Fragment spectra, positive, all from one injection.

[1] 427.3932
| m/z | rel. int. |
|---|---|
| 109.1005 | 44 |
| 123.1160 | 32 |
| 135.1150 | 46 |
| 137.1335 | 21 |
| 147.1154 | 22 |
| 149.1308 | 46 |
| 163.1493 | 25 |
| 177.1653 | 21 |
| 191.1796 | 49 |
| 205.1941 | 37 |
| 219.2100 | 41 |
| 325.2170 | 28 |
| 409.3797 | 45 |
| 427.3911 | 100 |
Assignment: The ion is C30H51O+. This scan alone may not settle the call. Elutes at 10.5 min.

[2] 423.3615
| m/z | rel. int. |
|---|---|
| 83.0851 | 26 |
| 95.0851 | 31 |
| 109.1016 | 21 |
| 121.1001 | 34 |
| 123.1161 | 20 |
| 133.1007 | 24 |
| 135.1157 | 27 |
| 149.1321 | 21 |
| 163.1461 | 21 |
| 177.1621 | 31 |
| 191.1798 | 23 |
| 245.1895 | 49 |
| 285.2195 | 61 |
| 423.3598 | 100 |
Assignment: Tentative composition C30H47O+. (p = 0.82). Elutes at 10.5 min.
Peaks:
  423.3598 precursor
  285.2195 C20H29O+
  245.1895 C17H25O+
  177.1621 C13H21+
  149.1321 C11H17+
  135.1157 C10H15+
  133.1007 C10H13+
  123.1161 C9H15+
  121.1001 C9H13+
  95.0851 C7H11+
  83.0851 C6H11+

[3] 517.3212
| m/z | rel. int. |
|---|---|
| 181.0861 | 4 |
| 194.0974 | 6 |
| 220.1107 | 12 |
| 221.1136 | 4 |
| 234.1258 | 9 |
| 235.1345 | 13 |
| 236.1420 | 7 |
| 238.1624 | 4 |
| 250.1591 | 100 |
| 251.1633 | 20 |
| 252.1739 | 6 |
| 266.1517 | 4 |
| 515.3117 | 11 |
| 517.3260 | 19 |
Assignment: Tentative composition C36H41N2O+. This scan alone may not settle the call. Elutes at 10.5 min.

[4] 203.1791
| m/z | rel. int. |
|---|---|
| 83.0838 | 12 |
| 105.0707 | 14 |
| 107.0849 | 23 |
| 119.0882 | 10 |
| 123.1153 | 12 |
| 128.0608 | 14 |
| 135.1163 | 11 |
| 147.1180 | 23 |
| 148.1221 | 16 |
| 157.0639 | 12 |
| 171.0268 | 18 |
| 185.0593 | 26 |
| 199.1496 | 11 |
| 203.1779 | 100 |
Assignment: The ion is C15H23+. Elutes at 10.5 min.

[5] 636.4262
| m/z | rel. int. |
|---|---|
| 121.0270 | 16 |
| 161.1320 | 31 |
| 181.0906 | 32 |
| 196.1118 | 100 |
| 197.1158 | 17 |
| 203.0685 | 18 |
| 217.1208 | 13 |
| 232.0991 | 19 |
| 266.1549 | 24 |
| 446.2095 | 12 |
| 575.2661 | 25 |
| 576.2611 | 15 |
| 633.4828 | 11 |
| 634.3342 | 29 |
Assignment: By mass alone: 161.1320 C12H17+. Elutes at 10.5 min.

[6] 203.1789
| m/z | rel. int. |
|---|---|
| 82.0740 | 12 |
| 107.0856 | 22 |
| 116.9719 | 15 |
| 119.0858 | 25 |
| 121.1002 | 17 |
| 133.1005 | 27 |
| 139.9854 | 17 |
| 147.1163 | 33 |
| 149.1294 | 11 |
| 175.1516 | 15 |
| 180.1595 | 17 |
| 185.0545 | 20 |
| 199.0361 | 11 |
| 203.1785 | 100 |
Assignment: The ion is C15H23+. Elutes at 10.5 min.

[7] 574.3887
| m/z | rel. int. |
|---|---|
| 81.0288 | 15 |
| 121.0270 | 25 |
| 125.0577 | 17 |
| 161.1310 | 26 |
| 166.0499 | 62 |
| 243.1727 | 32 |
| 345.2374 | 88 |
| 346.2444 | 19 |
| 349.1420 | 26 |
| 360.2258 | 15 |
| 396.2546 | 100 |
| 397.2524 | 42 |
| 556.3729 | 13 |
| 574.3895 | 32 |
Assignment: By mass alone: 161.1310 C12H17+. Elutes at 10.5 min.

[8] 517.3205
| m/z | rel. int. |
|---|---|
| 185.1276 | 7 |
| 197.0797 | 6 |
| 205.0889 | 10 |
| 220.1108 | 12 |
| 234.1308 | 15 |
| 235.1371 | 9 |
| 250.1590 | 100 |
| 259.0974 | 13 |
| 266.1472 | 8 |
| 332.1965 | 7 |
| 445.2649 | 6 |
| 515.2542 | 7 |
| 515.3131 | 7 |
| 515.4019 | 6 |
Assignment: Tentative composition C36H41N2O+. This scan alone may not settle the call. Elutes at 10.5 min.

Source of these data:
Source: Citrus sinensis
Mass spectrometer: maXis 4G
Preparation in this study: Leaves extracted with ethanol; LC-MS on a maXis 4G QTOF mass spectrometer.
Extract: ethanol
Method: maXis 4G LC-MS
Material: leaf
Project: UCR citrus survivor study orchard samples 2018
